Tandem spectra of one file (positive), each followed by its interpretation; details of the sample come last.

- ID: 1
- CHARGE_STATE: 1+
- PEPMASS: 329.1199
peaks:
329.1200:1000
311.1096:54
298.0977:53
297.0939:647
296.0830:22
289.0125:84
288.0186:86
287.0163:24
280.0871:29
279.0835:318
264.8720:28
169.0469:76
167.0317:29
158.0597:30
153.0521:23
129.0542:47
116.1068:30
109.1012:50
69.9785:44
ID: Neutral losses: CH4O to 297.0939. Ion formula probably C13H22NaO8+. RT 64 s.

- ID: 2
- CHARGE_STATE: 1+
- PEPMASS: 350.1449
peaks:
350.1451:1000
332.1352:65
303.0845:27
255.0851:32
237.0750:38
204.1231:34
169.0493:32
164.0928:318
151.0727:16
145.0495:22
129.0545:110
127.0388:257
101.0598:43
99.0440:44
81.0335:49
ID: Neutral losses: H2O to 332.1352. Low-mass fragments fit 169.0493 C8H9O4+, 164.0928 C7H10N5+, 145.0495 C6H9O4+, 129.0545 C6H9O3+, 127.0388 C6H7O3+, 101.0598 C5H9O2+, 99.0440 C5H7O2+, 81.0335 C5H5O+. Ranked ion formulas (unconfirmed): C15H20N5O5+ (92% of fragment height). Top candidate: [M+H]+ of C15H19N5O5. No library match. RT 64 s.

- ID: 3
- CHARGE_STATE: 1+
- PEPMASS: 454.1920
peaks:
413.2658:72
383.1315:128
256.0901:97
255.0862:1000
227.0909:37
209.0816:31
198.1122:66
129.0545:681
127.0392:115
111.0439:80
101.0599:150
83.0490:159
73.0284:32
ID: Likely formula C18H28O12 ([M+NH4]+, ion C18H32NO12+). RT 62 s.

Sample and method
Organism or sample type: Alternaria
MS platform: Q Exactive
Study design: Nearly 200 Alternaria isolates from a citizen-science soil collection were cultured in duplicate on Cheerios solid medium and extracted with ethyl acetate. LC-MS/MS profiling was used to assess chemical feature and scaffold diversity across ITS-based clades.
Extract: ethyl acetate
Material: fungal culture extract
Method: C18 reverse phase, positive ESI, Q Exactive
Time: 3 weeks
Data set: Chemical and Genetic Fungal Diversity
Accession: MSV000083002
